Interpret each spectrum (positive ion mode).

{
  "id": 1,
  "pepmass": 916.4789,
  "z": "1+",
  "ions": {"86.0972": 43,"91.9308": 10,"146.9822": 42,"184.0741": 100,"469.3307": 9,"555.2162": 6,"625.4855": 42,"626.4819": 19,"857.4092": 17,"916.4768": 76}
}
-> Precursor loses C3H9N to 857.4092. By mass alone: 86.0972 C5H12N+. No confident formula. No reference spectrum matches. Elutes at 11.1 min.

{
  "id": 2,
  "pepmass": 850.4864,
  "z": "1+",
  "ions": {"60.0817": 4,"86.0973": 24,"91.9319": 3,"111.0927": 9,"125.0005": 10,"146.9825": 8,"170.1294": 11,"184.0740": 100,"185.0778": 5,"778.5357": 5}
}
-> By mass alone: 111.0927 C6H11N2+, 86.0973 C5H12N+. No confident formula. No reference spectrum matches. Elutes at 11.2 min.

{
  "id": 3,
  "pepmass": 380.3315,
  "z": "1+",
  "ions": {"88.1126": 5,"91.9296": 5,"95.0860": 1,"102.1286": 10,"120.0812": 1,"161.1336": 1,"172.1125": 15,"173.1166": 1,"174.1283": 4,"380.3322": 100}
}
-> Formula candidates: C27H42N+ 0.66. Assuming C27H42N+: main product ions: 174.1283 C12H16N+, 172.1125 C12H14N+, 161.1336 C12H17+, 120.0812 C8H10N+, 102.1286 C6H16N+, 95.0860 C7H11+, 88.1126 C5H14N+. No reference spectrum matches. Elutes at 11.3 min.

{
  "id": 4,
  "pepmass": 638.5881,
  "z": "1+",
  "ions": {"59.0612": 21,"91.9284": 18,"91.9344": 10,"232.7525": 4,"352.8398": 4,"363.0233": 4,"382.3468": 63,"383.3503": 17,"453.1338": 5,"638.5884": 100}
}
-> By mass alone: 59.0612 C2H7N2+. No confident formula. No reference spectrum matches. Elutes at 11.5 min.

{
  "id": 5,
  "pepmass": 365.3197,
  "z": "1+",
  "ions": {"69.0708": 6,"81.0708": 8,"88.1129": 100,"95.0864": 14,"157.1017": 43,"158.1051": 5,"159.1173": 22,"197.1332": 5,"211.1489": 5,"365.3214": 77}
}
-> By mass alone: 95.0864 C7H11+, 88.1129 C5H14N+, 81.0708 C6H9+, 69.0708 C5H9+. Formula candidates: C22H41N2O2+ 0.09. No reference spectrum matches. Elutes at 16.4 min.

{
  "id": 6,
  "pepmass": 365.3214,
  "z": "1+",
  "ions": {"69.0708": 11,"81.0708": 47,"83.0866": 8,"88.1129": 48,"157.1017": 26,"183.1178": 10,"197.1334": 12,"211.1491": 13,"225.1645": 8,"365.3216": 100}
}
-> By mass alone: 88.1129 C5H14N+, 83.0866 C6H11+, 81.0708 C6H9+, 69.0708 C5H9+. No confident formula. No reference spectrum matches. Elutes at 16.8 min.

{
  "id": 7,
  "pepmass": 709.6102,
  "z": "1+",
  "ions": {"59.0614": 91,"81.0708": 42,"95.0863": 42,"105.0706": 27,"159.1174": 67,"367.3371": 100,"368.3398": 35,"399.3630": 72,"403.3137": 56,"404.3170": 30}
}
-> Ion formula probably C44H83ClNO3+. What was isolated is the M+1 isotope of that ion. Confidence 0.84. Elutes at 17.0 min.

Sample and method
Organism or sample type: Homo sapiens
MS platform: Q-Exactive
Preparation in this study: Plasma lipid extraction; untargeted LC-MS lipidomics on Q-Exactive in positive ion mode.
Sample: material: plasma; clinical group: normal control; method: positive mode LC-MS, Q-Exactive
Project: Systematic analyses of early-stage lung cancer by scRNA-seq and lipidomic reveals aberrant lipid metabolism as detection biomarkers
